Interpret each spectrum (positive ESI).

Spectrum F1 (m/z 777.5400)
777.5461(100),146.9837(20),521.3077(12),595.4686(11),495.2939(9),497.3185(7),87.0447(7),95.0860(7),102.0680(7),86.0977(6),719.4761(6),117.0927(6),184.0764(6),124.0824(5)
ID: By mass alone: 95.0860 C7H11+, 87.0447 C4H7O2+. No confident formula. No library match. Retention 7.2 min.

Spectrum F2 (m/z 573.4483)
573.4485(100) (C34H62NaO5+ precursor),317.2088(14) (C18H30NaO3+),95.0861(9) (C7H11+),81.0705(8) (C6H9+),109.1017(4) (C8H13+),83.0869(3),318.2174(3),123.1186(3),137.1342(2),85.1027(2),107.0869(2),93.0710(2) (C7H9+),121.1025(2) (C9H13+),239.2389(1)
ID: Best ion formula, uncertain: C34H62NaO5+. This scan alone may not settle the call. Retention 6.9 min.

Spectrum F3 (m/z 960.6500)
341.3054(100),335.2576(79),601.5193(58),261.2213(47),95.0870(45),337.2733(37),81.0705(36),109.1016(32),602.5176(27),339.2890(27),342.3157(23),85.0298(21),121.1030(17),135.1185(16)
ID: By mass alone: 109.1016 C8H13+, 81.0705 C6H9+. No confident formula. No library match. Retention 7.1 min.

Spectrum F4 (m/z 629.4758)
629.4745(100) (C37H66NaO6+ precursor),317.2086(35) (C18H30NaO3+),373.2350(16) (C21H34NaO4+),318.2118(7),374.2388(5),313.2782(4),95.0870(4),81.0713(3),109.1023(2) (C8H13+),314.2813(1),335.2610(1),123.1180(1),135.1184(1),83.0866(1)
ID: Best ion formula, uncertain: C37H66NaO6+. Retention 6.8 min.

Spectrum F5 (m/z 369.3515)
369.3516(100) (C27H45+ precursor),147.1168(64) (C11H15+),161.1347(58),109.1015(44) (C8H13+),95.0860(40) (C7H11+),135.1169(34) (C10H15+),81.0713(30),121.1014(22) (C9H13+),123.1185(21),175.1507(20),133.1012(19) (C10H13+),149.1326(19) (C11H17+),107.0859(16) (C8H11+),97.1016(15) (C7H13+)
ID: Tentatively 5-beta-cholestan-3-beta,6-beta-diol, CC(C)CCCC(C)C1CCC2C3CC(O)C4CC(O)CCC4(C)C3CCC12C or a related isomer (C27H48O2, [M+H-2H2O]+). Class: Steroids and steroid derivatives. Retention 7.4 min.
Possible structures (probability): 0.30 Cholesterol, CC(C)CCCC(C)C1CCC2C3CC=C4CC(O)CCC4(C)C3CCC12C as [M+H-H2O]+; 0.05 5-beta-cholestan-3-beta,6-beta-diol, CC(C)CCCC(C)C1CCC2C3CC(O)C4CC(O)CCC4(C)C3CCC12C as [M+H-2H2O]+; 0.65 something else

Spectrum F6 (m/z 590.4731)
590.4754(100) (C34H65NNaO5+ precursor),262.2528(45) (C18H32N+),263.2563(8),348.2512(7) (C19H35NNaO3+),250.2531(5) (C17H32N+),280.2677(4),81.0712(4),94.0665(3),121.1029(3),93.0712(3),95.0869(3),572.5495(3),262.2263(2),135.1181(2)
ID: Likely formula C34H65NO5 ([M+Na]+, ion C34H65NNaO5+). This ion alone may not settle the call. Retention 7.4 min.

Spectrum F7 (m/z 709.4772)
134.9819(100) (CH5NaO4P+),597.4852(78),598.4888(40),709.4761(30) (C38H71NaO8P+ precursor),575.5035(18),95.0860(16) (C7H11+),81.0705(15) (C6H9+),599.4998(13),576.5067(8),109.1015(8) (C8H13+),102.0681(6),124.0808(5),123.1172(5) (C9H15+),168.1072(5)
ID: Tentatively CCCCCC=CCC=CCCCCCCCCCC(=O)OC(COC(=O)CCCCCCCCCCCCC)COP(=O)(O)OC or a related isomer (C38H71O8P, [M+Na]+). Class: Glycerophospholipids. Retention 7.1 min.
Possible structures for C38H71O8P [M+Na]+ (probability): 0.21 CCCCCC=CCC=CCCCCCCCC(=O)OC(COC(=O)CCCCCCCCCCCCCCC)COP(=O)(O)OC; 0.04 CCCC=CCC=CCCCCCCCC(=O)OC(COC(=O)CCCCCCCCCCCCCCCCC)COP(=O)(O)OC; 0.03 CCCCCC=CCC=CCCCCCCCCCC(=O)OC(COC(=O)CCCCCCCCCCCCC)COP(=O)(O)OC; 0.03 CCCCCCC=CCC=CCCCCCCCC(=O)OC(COC(=O)CCCCCCCCCCCCCC)COP(=O)(O)OC; 0.69 something else

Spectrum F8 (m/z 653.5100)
145.0607(100) (C5H9N2O3+),308.2581(89) (C19H34NO2+),280.2635(56) (C18H34NO+),106.0502(55) (C3H8NO3+),395.2904(49) (C22H39N2O4+),413.3006(30) (C22H41N2O5+),233.2263(23) (C17H29+),251.2368(23) (C17H31O+),97.1016(20) (C7H13+),95.0870(20),109.1016(19) (C8H13+),81.0713(18),89.0611(17),121.1014(17) (C9H13+)
ID: Likely formula C37H68N2O7 ([M+H]+, ion C37H69N2O7+). Class: Carboxylic acids and derivatives. Retention 6.7 min.
Possible structures for C37H68N2O7 [M+H]+ (probability): 0.19 CC(C)CCCCCCCC=CCCC(=O)OC(CCCCCCCCCCCC(C)C)CC(=O)NCC(=O)NC(CO)C(=O)O; 0.14 CCCCCC=CCCCCCCCC(=O)OC(CCCCCCCC)CCCCCCCC(=O)NCC(=O)NC(CO)C(=O)O; 0.03 CCC(C)CCCCCCCCCCC(CC(=O)NCC(=O)NC(CO)C(=O)O)OC(=O)CCC=CCCCCCCCC(C)C (in silico); 0.64 something else

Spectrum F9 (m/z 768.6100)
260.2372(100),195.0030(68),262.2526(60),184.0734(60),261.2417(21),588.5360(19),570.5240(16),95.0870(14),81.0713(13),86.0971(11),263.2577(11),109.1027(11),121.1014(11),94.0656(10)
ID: By mass alone: 121.1014 C9H13+, 94.0656 C6H8N+, 86.0971 C5H12N+. No confident formula. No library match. Retention 6.9 min.

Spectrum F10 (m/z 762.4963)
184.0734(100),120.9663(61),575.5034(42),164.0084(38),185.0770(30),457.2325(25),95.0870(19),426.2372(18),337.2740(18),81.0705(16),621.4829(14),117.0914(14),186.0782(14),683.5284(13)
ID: By mass alone: 117.0914 C6H13O2+, 81.0705 C6H9+. No confident formula. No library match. Retention 7.1 min.

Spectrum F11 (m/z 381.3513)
381.3527(100) (C28H45+ precursor),147.1168(66) (C11H15+),161.1324(58) (C12H17+),95.0860(45) (C7H11+),109.1015(42) (C8H13+),135.1169(37) (C10H15+),159.1190(35),81.0705(34) (C6H9+),121.1015(25) (C9H13+),175.1483(24) (C13H19+),83.0861(24) (C6H11+),107.0859(22) (C8H11+),133.1029(22),149.1346(21)
ID: Likely formula C28H46O ([M+H-H2O]+, ion C28H45+). Retention 7.1 min.
Possible structures for C28H46O [M+H-H2O]+ (probability): 0.12 24-Methylenecholesterol, C=C(CCC(C)C1CCC2C3CC=C4CC(O)CCC4(C)C3CCC12C)C(C)C; 0.88 something else

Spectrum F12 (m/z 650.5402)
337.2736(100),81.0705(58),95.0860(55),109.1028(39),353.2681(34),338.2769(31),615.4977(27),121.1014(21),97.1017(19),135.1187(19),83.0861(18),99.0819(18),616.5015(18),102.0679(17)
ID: By mass alone: 121.1014 C9H13+, 97.1017 C7H13+, 95.0860 C7H11+, 83.0861 C6H11+, 81.0705 C6H9+. No confident formula. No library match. Retention 6.7 min.

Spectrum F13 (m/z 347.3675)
95.0861(100) (C7H11+),81.0705(64) (C6H9+),109.1016(48) (C8H13+),123.1171(18) (C9H15+),97.1017(16) (C7H13+),111.1172(15) (C8H15+),83.0862(11) (C6H11+),347.3669(9) (C25H47+ precursor),96.0894(7),151.1483(7) (C11H19+),137.1326(7) (C10H17+),85.1018(6) (C6H13+),125.1328(5) (C9H17+),110.1050(5)
ID: Best ion formula, uncertain: C25H47+. Retention 6.8 min.

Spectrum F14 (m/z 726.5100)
599.5033(100) (C39H67O4+),81.0705(27) (C6H9+),597.4882(25),95.0860(24) (C7H11+),598.4910(15),93.0704(12) (C7H9+),109.1016(11) (C8H13+),121.1014(9) (C9H13+),79.0549(8) (C6H7+),169.0260(8) (C4H10O5P+),107.0859(7) (C8H11+),123.1170(7) (C9H15+),263.2369(6) (C18H31O+),133.1013(6) (C10H13+)
ID: Tentatively CCC=CCC=CCC=CCCCCCCCC(=O)OC(COC(=O)CCCCCCCC=CCC=CCCCCC)COP(=O)(O)OC or a related isomer (C40H69O8P, [M+NH4]+). Retention 7.4 min.
Possible structures for C40H69O8P [M+NH4]+ (probability): 0.61 CCC=CCC=CCC=CCCCCCCCC(=O)OC(COC(=O)CCCCCCCC=CCC=CCCCCC)COP(=O)(O)OC; 0.04 CCC=CCC=CCC=CCCCCCCCCCC(=O)OC(COC(=O)CCCCCCCC=CCC=CCCC)COP(=O)(O)OC; 0.35 something else

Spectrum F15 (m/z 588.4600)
588.4613(100) (C34H63NNaO5+ precursor),348.2556(7) (C21H34NO3+),109.1021(3) (C8H13+),455.3125(2),163.1496(2) (C12H19+),256.9553(2),212.7587(2),110.9900(2)
ID: Best ion formula, uncertain: C34H63NNaO5+. Retention 7.0 min.
Possible structures for C34H63NO5 [M+Na]+ (probability): 0.46 CC(C)CCCCCCCC=CCCC(=O)OC(CCCCCCCCCCCC(C)C)CC(=O)NCC(=O)O; 0.54 something else

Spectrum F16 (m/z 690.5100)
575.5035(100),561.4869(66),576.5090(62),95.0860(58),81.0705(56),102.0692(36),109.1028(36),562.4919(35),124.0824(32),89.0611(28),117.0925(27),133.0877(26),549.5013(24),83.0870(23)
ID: Composition C37H73NO8P+; not identified further. Retention 6.9 min.

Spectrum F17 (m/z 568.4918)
295.2267(100) (C18H31O3+),277.2162(64) (C18H29O2+),296.2302(24),165.1278(14) (C11H17O+),278.2198(12),113.0964(12) (C7H13O+),95.0860(11) (C7H11+),81.0707(10) (C6H9+),85.1018(9) (C6H13+),109.1018(8) (C8H13+),93.0713(7),121.1030(7),151.1139(6),147.1188(5)
ID: Likely formula C34H62O5 ([M+NH4]+, ion C34H66NO5+). Retention 6.8 min.

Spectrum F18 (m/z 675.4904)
675.4921(100) (C37H68N2NaO7+ precursor),588.4596(18) (C34H63NNaO5+ (C3H5NO2 lost)),435.2817(14),124.0809(13),80.0550(11),102.0680(11),589.4632(10),146.0938(10) (C8H13NNa+),128.0319(9) (C3H7NNaO3+),133.0863(8),117.0915(7) (C6H13O2+),348.2506(7) (C19H35NNaO3+),89.0612(6),168.1070(6)
ID: Tentatively CCCCC=CCCCCCCCC(=O)OC(CCCCCCCCC)CCCCCCCC(=O)NCC(=O)NC(CO)C(=O)O or a related isomer (C37H68N2O7, [M+Na]+). Class: Carboxylic acids and derivatives. This ion alone may not settle the call. Retention 6.7 min.

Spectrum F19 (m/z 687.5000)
575.5042(100) (C33H63N6O2+),576.5059(54),95.0861(43) (C7H11+),81.0705(42) (C6H9+),117.0914(31) (C6H13O2+),146.0957(28),89.0602(27),124.0808(26),109.1015(26) (C8H13+),102.0691(25),80.0550(20),133.0862(20),169.0285(17),87.0456(15)
ID: Best ion formula, uncertain: C34H67N6O8+. This spectrum alone may not be enough to confirm it. Retention 7.0 min.

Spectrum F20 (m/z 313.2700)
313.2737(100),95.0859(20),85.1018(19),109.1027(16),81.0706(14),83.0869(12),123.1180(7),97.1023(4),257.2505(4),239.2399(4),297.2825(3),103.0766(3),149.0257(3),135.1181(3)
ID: By mass alone: 95.0859 C7H11+, 85.1018 C6H13+, 81.0706 C6H9+. No confident formula. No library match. Retention 6.8 min.

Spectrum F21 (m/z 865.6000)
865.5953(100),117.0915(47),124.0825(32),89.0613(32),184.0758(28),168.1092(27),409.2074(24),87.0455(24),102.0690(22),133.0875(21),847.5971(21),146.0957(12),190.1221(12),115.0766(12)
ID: By mass alone: 117.0915 C6H13O2+. No confident formula. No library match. Retention 6.9 min.

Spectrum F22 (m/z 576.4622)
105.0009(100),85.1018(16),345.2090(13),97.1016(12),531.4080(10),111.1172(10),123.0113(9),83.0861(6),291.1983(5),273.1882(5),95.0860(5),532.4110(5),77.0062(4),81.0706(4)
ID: By mass alone: 111.1172 C8H15+, 97.1016 C7H13+, 85.1018 C6H13+, 83.0861 C6H11+. No confident formula. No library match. Retention 6.6 min.

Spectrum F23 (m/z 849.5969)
849.6002(100) (C44H86N2O11P+ precursor),184.0738(28) (C5H15NO4P+),146.9821(23),781.5742(20) (C40H82N2O10P+ (C4H4O lost)),124.0822(13),86.0978(13),102.0684(11),133.0873(7),117.0923(7) (C6H13O2+),95.0867(7) (C7H11+),722.4943(6),89.0608(6),597.4928(6),146.0952(5)
ID: Likely formula C44H82NO11P ([M+NH4]+, ion C44H86N2O11P+). Retention 7.3 min.
Possible structures for C44H82NO11P [M+NH4]+ (probability): 0.21 p-isopgf2-pc, CCCCCCCCCCCCCCCC(=O)OCC(COP(=O)([O-])OCC[N+](C)(C)C)OC(=O)CCCC=CCC1C(O)CC(O)C1C=CC(O)CCCCC; 0.05 CCC=CCC(O)C=CC1OC(O)CC(O)C1CC=CCCCC(=O)OC(COCCCCCCCCCCCCCCCC)COP(=O)([O-])OCC[N+](C)(C)C; 0.03 CCCCCCCCCCCCCCC=COC(COC(=O)CCCCC(=O)CC1C(O)CC(O)C1C=CC(O)CCCCC)COP(=O)([O-])OCC[N+](C)(C)C; 0.71 something else

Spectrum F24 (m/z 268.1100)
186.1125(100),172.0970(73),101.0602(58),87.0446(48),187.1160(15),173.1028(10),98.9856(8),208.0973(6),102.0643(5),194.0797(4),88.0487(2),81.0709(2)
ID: By mass alone: 101.0602 C5H9O2+, 87.0446 C4H7O2+. Tentative formulas, best first: C13H19NO3P+ (score 0.10, explains 61%). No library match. Retention 7.3 min.

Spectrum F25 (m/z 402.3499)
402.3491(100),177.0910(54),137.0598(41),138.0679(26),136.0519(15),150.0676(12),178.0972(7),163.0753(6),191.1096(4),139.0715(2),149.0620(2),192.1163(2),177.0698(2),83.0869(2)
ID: Tentative formulas, best first: C23H49NO2P+ (score 0.14, explains 67%). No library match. Retention 6.7 min.

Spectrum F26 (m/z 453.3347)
187.0366(100) (C9H8NaO3+),453.3332(31) (C28H46NaO3+ precursor),188.0428(11),437.4376(6),187.0140(3)
ID: Likely formula C28H46O3 ([M+Na]+, ion C28H46NaO3+). This ion alone may not settle the call. Retention 6.9 min.

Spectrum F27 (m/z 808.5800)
808.5902(100) (C44H84NNaO8P+ precursor),184.0734(25),197.0809(11) (C10H13O4+),146.9818(11) (C2H5NaO4P+),86.0969(9) (C5H12N+),483.3038(7),117.0926(4),95.0869(4),81.0712(4),624.5180(4),625.5267(4),146.0950(3) (C8H13NNa+),87.0450(3) (C4H7O2+),526.3056(2)
ID: Best ion formula, uncertain: C44H84NNaO8P+. This scan alone may not settle the call. Retention 7.1 min.

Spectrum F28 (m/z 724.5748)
262.2528(100) (C18H32N+),263.2564(24),544.5093(14) (C36H66NO2+),597.4886(7) (C39H65O4+),95.0870(7),545.5120(7),250.2531(7) (C17H32N+),81.0713(7),280.2643(6) (C18H34NO+),546.5220(6),121.1028(6),236.1498(5) (C10H22NO5+),94.0667(5),107.0859(4) (C8H11+)
ID: Probably HexCer 36:3;O2, C42H77NO8, as [M+H]+. Retention 6.8 min.

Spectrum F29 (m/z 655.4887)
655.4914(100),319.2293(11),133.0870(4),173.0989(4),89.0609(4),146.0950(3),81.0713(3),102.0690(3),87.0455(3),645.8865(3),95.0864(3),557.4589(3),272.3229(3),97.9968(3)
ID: Best ion formula, uncertain: C39H68NaO6+. This scan alone may not settle the call. Retention 6.8 min.

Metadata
Species: Zea mays
Mass spectrometer: Q-Exactive
Run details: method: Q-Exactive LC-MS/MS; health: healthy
Study: 3D-Maize I
Keywords: Maize, Metabolomics, LC-MS/MS
Accession: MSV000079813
